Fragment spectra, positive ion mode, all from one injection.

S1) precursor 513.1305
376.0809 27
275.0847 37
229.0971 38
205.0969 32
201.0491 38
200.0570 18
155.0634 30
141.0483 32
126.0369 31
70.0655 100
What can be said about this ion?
Low-mass fragments fit 70.0655 C4H8N+. Commonly read as 70.0655 (proline immonium), though other structures fit. No confident formula. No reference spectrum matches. Observed at 5.9 min.

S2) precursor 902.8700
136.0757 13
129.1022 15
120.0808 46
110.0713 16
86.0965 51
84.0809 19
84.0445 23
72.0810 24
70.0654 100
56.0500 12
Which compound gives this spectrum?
Low-mass fragments fit 136.0757 C8H10NO+, 129.1022 C6H13N2O+, 120.0808 C8H10N+, 110.0713 C5H8N3+, 86.0965 C5H12N+, 84.0809 C5H10N+, 84.0445 C4H6NO+, 72.0810 C4H10N+, 70.0654 C4H8N+, 56.0500 C3H6N+. Commonly read as 120.0808 (phenylalanine immonium), 110.0713 (histidine immonium), 86.0965 (leucine or isoleucine immonium), though other structures fit. No confident formula. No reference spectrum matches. Observed at 5.9 min.

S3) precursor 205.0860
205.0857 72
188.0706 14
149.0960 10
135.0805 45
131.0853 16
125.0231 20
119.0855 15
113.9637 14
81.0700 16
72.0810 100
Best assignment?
The ion is C12H13O3+. Observed at 5.5 min.

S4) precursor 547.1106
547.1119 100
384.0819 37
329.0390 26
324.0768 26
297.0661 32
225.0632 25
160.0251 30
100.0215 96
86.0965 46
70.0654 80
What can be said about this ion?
Best ion formula, uncertain: C22H28N4NaO5S3+. This ion alone may not settle the call. Observed at 5.8 min.
Fragment ions: 70.0654 C4H8N+; 86.0965 C5H12N+; 100.0215 C4H6NS+; 160.0251 C6H10NS2+; 225.0632 C11H10N2NaO2+; 547.1119 C22H28N4NaO5S3+ (precursor)

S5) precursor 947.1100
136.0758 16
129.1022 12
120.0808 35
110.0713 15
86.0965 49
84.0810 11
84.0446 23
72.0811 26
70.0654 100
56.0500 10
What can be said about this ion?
Low-mass fragments fit 136.0758 C8H10NO+, 129.1022 C6H13N2O+, 120.0808 C8H10N+, 110.0713 C5H8N3+, 86.0965 C5H12N+, 84.0810 C5H10N+, 84.0446 C4H6NO+, 72.0811 C4H10N+, 70.0654 C4H8N+, 56.0500 C3H6N+. Commonly read as 136.0758 (tyrosine immonium), 120.0808 (phenylalanine immonium), 86.0965 (leucine or isoleucine immonium), though other structures fit. No confident formula. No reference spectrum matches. Observed at 5.6 min.

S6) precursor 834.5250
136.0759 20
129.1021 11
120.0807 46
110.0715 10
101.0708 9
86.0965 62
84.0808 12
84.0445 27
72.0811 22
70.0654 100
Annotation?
Low-mass fragments fit 136.0759 C8H10NO+, 129.1021 C6H13N2O+, 120.0807 C8H10N+, 110.0715 C5H8N3+, 101.0708 C4H9N2O+, 86.0965 C5H12N+, 84.0808 C5H10N+, 84.0445 C4H6NO+, 72.0811 C4H10N+, 70.0654 C4H8N+. Commonly read as 136.0759 (tyrosine immonium), 120.0807 (phenylalanine immonium), 86.0965 (leucine or isoleucine immonium), though other structures fit. No confident formula. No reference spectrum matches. Observed at 6.4 min.

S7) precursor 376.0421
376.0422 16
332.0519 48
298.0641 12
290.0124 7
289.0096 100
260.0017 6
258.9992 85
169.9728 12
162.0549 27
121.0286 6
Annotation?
Losses from the precursor: CO2 to 332.0519. Ranked ion formulas (unconfirmed): C16H14N3O4S2+ (90% of fragment height). Top candidate: [M+H]+ of C16H13N3O4S2. Assuming C16H14N3O4S2+: fragments: 332.0519 C15H14N3O2S2+, 298.0641 C15H12N3O2S+, 289.0096 C13H9N2O2S2+, 258.9992 C12H7N2OS2+, 169.9728 C6H4NOS2+, 162.0549 C9H8NO2+, 121.0286 C7H5O2+. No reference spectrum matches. Observed at 6.0 min.

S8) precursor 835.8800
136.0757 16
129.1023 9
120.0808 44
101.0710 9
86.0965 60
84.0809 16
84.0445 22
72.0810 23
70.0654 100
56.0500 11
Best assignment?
Low-mass fragments fit 136.0757 C8H10NO+, 129.1023 C6H13N2O+, 120.0808 C8H10N+, 101.0710 C4H9N2O+, 86.0965 C5H12N+, 84.0809 C5H10N+, 84.0445 C4H6NO+, 72.0810 C4H10N+, 70.0654 C4H8N+, 56.0500 C3H6N+. Commonly read as 136.0757 (tyrosine immonium), 120.0808 (phenylalanine immonium), 86.0965 (leucine or isoleucine immonium), though other structures fit. No confident formula. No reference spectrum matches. Observed at 5.8 min.

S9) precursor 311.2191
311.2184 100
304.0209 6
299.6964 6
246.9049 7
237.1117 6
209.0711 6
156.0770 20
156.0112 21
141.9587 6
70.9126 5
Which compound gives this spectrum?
Low-mass fragments fit 156.0770 C6H10N3O2+. No confident formula. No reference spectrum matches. Observed at 6.2 min.

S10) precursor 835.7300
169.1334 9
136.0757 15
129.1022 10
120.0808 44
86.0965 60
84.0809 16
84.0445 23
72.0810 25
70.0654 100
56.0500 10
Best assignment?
Low-mass fragments fit 169.1334 C9H17N2O+, 136.0757 C8H10NO+, 129.1022 C6H13N2O+, 120.0808 C8H10N+, 86.0965 C5H12N+, 84.0809 C5H10N+, 84.0445 C4H6NO+, 72.0810 C4H10N+, 70.0654 C4H8N+, 56.0500 C3H6N+. Commonly read as 136.0757 (tyrosine immonium), 120.0808 (phenylalanine immonium), 86.0965 (leucine or isoleucine immonium), though other structures fit. No confident formula. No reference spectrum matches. Observed at 5.8 min.

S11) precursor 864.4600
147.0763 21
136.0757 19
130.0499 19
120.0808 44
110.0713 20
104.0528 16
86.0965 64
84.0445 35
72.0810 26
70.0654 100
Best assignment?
Low-mass fragments fit 147.0763 C5H11N2O3+, 136.0757 C8H10NO+, 130.0499 C5H8NO3+, 120.0808 C8H10N+, 110.0713 C5H8N3+, 86.0965 C5H12N+, 84.0445 C4H6NO+, 72.0810 C4H10N+, 70.0654 C4H8N+. Commonly read as 136.0757 (tyrosine immonium), 120.0808 (phenylalanine immonium), 110.0713 (histidine immonium), though other structures fit. No confident formula. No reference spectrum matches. Observed at 5.4 min.

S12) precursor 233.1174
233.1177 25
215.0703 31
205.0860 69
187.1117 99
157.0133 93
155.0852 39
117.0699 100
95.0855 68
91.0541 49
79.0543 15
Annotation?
[M+H]+ of C14H16O3, probably Dihydrokavain, COC1=CC(=O)OC(CCc2ccccc2)C1. Observed at 6.0 min.
Structure candidates for C14H16O3 [M+H]+, most likely first: 0.77 Dihydrokavain, COC1=CC(=O)OC(CCc2ccccc2)C1; 0.23 none of these
Fragment ions: 79.0543 C6H7+; 91.0541 C7H7+ benzyl/tropylium; 95.0855 C7H11+; 117.0699 C9H9+; 155.0852 C12H11+ loss of C2H6O3; 187.1117 C13H15O+ loss of CH2O2; 205.0860 C12H13O3+ loss of C2H4; 233.1177 C14H17O3+ (precursor)

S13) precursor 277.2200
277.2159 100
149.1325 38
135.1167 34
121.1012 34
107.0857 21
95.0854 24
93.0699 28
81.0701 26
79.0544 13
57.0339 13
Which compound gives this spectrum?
Low-mass fragments fit 57.0339 C3H5O+. Ranked ion formulas (unconfirmed): C15H33O2S+ (93% of fragment height). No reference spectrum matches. Observed at 5.9 min.

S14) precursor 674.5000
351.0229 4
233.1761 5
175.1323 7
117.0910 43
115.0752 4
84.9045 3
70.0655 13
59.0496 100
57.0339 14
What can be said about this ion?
Low-mass fragments fit 117.0910 C6H13O2+, 70.0655 C4H8N+, 59.0496 C3H7O+, 57.0339 C3H5O+. No confident formula. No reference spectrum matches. Observed at 6.7 min.

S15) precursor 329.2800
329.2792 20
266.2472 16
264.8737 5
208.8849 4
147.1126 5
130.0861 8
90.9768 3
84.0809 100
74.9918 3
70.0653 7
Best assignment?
[M+H]+ of C18H36N2O3; a weak lead is Lauroyl Lysine, CCCCCCCCCCCC(=O)NCCCCC(N)C(=O)O or something close to it. Observed at 5.8 min.
Structure candidates for C18H36N2O3 [M+H]+, most likely first: 0.64 Lauroyl Lysine, CCCCCCCCCCCC(=O)NCCCCC(N)C(=O)O; 0.10 Lys-C12:0, CCCCCCCCCCCC(=O)NC(CCCCN)C(=O)O; 0.26 none of these
Fragment ions: 70.0653 C4H8N+; 84.0809 C5H10N+; 130.0861 C6H12NO2+; 147.1126 C6H15N2O2+; 266.2472 C17H32NO+ loss of CH5NO2; 329.2792 C18H37N2O3+ (precursor)

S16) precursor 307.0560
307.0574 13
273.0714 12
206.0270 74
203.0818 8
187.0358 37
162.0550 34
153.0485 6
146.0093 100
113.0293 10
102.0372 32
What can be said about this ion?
Best ion formula, uncertain: C14H15N2O2S2+. Observed at 5.9 min.
Fragment ions: 102.0372 C4H8NS+; 146.0093 C5H8NS2+; 153.0485 C7H9N2S+; 162.0550 C9H8NO2+; 187.0358 C7H11N2S2+; 203.0818 C11H11N2O2+; 206.0270 C10H8NO2S+; 307.0574 C14H15N2O2S2+ (precursor)

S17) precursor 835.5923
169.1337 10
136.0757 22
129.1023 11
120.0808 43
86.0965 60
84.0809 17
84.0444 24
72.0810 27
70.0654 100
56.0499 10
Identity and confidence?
Low-mass fragments fit 169.1337 C9H17N2O+, 136.0757 C8H10NO+, 129.1023 C6H13N2O+, 120.0808 C8H10N+, 86.0965 C5H12N+, 84.0809 C5H10N+, 84.0444 C4H6NO+, 72.0810 C4H10N+, 70.0654 C4H8N+, 56.0499 C3H6N+. Commonly read as 136.0757 (tyrosine immonium), 120.0808 (phenylalanine immonium), 86.0965 (leucine or isoleucine immonium), though other structures fit. No confident formula. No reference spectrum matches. Observed at 5.5 min.

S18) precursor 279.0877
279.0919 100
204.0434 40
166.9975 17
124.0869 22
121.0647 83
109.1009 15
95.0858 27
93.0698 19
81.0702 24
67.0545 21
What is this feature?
Low-mass fragments fit 124.0869 C6H10N3+, 121.0647 C8H9O+, 109.1009 C8H13+, 95.0858 C7H11+, 93.0698 C7H9+, 81.0702 C6H9+, 67.0545 C5H7+. No confident formula. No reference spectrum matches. Observed at 6.1 min.

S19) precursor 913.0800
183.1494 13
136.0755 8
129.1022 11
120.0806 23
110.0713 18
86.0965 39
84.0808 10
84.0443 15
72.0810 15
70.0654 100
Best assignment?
Low-mass fragments fit 136.0755 C8H10NO+, 129.1022 C6H13N2O+, 120.0806 C8H10N+, 110.0713 C5H8N3+, 86.0965 C5H12N+, 84.0808 C5H10N+, 84.0443 C4H6NO+, 72.0810 C4H10N+, 70.0654 C4H8N+. Commonly read as 120.0806 (phenylalanine immonium), 110.0713 (histidine immonium), 86.0965 (leucine or isoleucine immonium), though other structures fit. No confident formula. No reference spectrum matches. Observed at 6.3 min.

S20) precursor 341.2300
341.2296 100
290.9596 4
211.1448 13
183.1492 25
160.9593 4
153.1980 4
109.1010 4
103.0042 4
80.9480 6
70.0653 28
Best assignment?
Low-mass fragments fit 109.1010 C8H13+, 70.0653 C4H8N+. Commonly read as 70.0653 (proline immonium), though other structures fit. No confident formula. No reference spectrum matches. Observed at 6.1 min.

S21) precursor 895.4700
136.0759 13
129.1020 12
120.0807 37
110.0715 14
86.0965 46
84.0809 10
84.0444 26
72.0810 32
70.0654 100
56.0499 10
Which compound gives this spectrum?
Low-mass fragments fit 136.0759 C8H10NO+, 120.0807 C8H10N+, 86.0965 C5H12N+, 84.0809 C5H10N+, 84.0444 C4H6NO+, 72.0810 C4H10N+, 70.0654 C4H8N+, 56.0499 C3H6N+. Commonly read as 120.0807 (phenylalanine immonium), 86.0965 (leucine or isoleucine immonium), 84.0444 (glutamate or glutamine fragment), though other structures fit. No confident formula. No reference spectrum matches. Observed at 5.8 min.

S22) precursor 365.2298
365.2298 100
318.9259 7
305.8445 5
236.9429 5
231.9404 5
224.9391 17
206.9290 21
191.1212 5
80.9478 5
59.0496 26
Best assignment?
Best ion formula, uncertain: C19H34NaO5+. This ion alone may not settle the call. Observed at 6.7 min.

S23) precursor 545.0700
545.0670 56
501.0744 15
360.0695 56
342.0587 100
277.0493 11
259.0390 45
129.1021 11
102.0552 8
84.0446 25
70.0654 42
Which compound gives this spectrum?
Low-mass fragments fit 129.1021 C6H13N2O+, 102.0552 C4H8NO2+, 84.0446 C4H6NO+, 70.0654 C4H8N+. Commonly read as 84.0446 (glutamate or glutamine fragment), 70.0654 (proline immonium), though other structures fit. No confident formula. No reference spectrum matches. Observed at 5.9 min.

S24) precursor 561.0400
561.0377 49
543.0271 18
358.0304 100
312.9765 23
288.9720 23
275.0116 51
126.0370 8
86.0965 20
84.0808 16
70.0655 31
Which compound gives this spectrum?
Low-mass fragments fit 86.0965 C5H12N+, 84.0808 C5H10N+, 70.0655 C4H8N+. Commonly read as 86.0965 (leucine or isoleucine immonium), 84.0808 (lysine or pipecolate immonium), 70.0655 (proline immonium), though other structures fit. Ranked ion formulas (unconfirmed): C25H18N2NaO8S2+ (100% of fragment height); C21H22ClN2O10S2+ (100% of fragment height). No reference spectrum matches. Observed at 5.9 min.

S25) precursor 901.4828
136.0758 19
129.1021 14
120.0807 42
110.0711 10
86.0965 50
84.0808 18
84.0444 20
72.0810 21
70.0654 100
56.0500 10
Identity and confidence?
Low-mass fragments fit 136.0758 C8H10NO+, 129.1021 C6H13N2O+, 120.0807 C8H10N+, 110.0711 C5H8N3+, 86.0965 C5H12N+, 84.0808 C5H10N+, 84.0444 C4H6NO+, 72.0810 C4H10N+, 70.0654 C4H8N+, 56.0500 C3H6N+. Commonly read as 136.0758 (tyrosine immonium), 120.0807 (phenylalanine immonium), 86.0965 (leucine or isoleucine immonium), though other structures fit. No confident formula. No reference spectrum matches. Observed at 5.5 min.

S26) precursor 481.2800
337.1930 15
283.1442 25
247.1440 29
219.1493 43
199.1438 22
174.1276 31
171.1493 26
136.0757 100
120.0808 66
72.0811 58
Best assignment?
Low-mass fragments fit 174.1276 C12H16N+, 171.1493 C9H19N2O+, 136.0757 C8H10NO+, 120.0808 C8H10N+, 72.0811 C4H10N+. Commonly read as 136.0757 (tyrosine immonium), 120.0808 (phenylalanine immonium), though other structures fit. No confident formula. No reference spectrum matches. Observed at 6.1 min.

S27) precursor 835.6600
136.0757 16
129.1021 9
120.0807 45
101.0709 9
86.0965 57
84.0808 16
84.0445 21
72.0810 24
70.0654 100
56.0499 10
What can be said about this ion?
Low-mass fragments fit 136.0757 C8H10NO+, 129.1021 C6H13N2O+, 120.0807 C8H10N+, 101.0709 C4H9N2O+, 86.0965 C5H12N+, 84.0808 C5H10N+, 84.0445 C4H6NO+, 72.0810 C4H10N+, 70.0654 C4H8N+, 56.0499 C3H6N+. Commonly read as 136.0757 (tyrosine immonium), 120.0807 (phenylalanine immonium), 86.0965 (leucine or isoleucine immonium), though other structures fit. No confident formula. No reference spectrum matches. Observed at 5.8 min.

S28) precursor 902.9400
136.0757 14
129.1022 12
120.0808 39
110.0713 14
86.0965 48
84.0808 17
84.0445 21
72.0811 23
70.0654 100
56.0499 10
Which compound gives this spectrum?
Low-mass fragments fit 136.0757 C8H10NO+, 129.1022 C6H13N2O+, 120.0808 C8H10N+, 110.0713 C5H8N3+, 86.0965 C5H12N+, 84.0808 C5H10N+, 84.0445 C4H6NO+, 72.0811 C4H10N+, 70.0654 C4H8N+, 56.0499 C3H6N+. Commonly read as 120.0808 (phenylalanine immonium), 86.0965 (leucine or isoleucine immonium), 84.0808 (lysine or pipecolate immonium), though other structures fit. No confident formula. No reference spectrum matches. Observed at 5.7 min.

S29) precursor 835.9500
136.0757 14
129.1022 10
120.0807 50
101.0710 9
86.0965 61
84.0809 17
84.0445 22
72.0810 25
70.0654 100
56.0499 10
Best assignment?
Low-mass fragments fit 136.0757 C8H10NO+, 129.1022 C6H13N2O+, 120.0807 C8H10N+, 101.0710 C4H9N2O+, 86.0965 C5H12N+, 84.0809 C5H10N+, 84.0445 C4H6NO+, 72.0810 C4H10N+, 70.0654 C4H8N+, 56.0499 C3H6N+. Commonly read as 120.0807 (phenylalanine immonium), 86.0965 (leucine or isoleucine immonium), 84.0809 (lysine or pipecolate immonium), though other structures fit. No confident formula. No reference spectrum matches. Observed at 6.2 min.

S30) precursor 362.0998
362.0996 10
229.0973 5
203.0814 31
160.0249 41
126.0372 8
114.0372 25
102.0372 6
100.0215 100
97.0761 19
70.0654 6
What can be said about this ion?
Ion C17H20N3O2S2+, likely [M+H]+ of C17H19N3O2S2; structure open. Observed at 5.9 min.
Fragment ions: 70.0654 C4H8N+; 97.0761 C5H9N2+; 100.0215 C4H6NS+; 102.0372 C4H8NS+; 114.0372 C5H8NS+; 126.0372 C6H8NS+; 160.0249 C6H10NS2+; 203.0814 C11H11N2O2+; 229.0973 C13H13N2O2+; 362.0996 C17H20N3O2S2+ (precursor)

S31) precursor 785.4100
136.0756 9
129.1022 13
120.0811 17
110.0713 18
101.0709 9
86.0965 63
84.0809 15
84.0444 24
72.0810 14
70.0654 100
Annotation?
Low-mass fragments fit 136.0756 C8H10NO+, 129.1022 C6H13N2O+, 120.0811 C8H10N+, 110.0713 C5H8N3+, 101.0709 C4H9N2O+, 86.0965 C5H12N+, 84.0809 C5H10N+, 84.0444 C4H6NO+, 72.0810 C4H10N+, 70.0654 C4H8N+. Commonly read as 120.0811 (phenylalanine immonium), 110.0713 (histidine immonium), 86.0965 (leucine or isoleucine immonium), though other structures fit. No confident formula. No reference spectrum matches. Observed at 5.8 min.

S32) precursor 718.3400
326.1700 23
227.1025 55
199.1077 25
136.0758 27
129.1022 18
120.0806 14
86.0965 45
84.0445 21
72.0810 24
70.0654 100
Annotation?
Low-mass fragments fit 136.0758 C8H10NO+, 129.1022 C6H13N2O+, 120.0806 C8H10N+, 86.0965 C5H12N+, 84.0445 C4H6NO+, 72.0810 C4H10N+, 70.0654 C4H8N+. Commonly read as 136.0758 (tyrosine immonium), 86.0965 (leucine or isoleucine immonium), 84.0445 (glutamate or glutamine fragment), though other structures fit. No confident formula. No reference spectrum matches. Observed at 5.5 min.

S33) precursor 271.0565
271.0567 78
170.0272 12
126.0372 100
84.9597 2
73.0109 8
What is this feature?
Ranked ion formulas (unconfirmed): C11H15N2O2S2+ (66% of fragment height). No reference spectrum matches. Observed at 5.9 min.

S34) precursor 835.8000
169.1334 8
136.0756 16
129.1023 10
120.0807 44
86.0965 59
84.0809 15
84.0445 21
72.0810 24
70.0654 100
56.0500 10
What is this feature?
Low-mass fragments fit 169.1334 C9H17N2O+, 136.0756 C8H10NO+, 129.1023 C6H13N2O+, 120.0807 C8H10N+, 86.0965 C5H12N+, 84.0809 C5H10N+, 84.0445 C4H6NO+, 72.0810 C4H10N+, 70.0654 C4H8N+, 56.0500 C3H6N+. Commonly read as 136.0756 (tyrosine immonium), 120.0807 (phenylalanine immonium), 86.0965 (leucine or isoleucine immonium), though other structures fit. No confident formula. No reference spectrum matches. Observed at 6.2 min.

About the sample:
Source given for the study: food fermentation metagenome
Instrument: Q Exactive
Preparation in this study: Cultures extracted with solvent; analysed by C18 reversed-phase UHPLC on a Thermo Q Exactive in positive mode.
Method: C18 RP-UHPLC positive, Q Exactive
Study: cheese cultures - Jan 2018
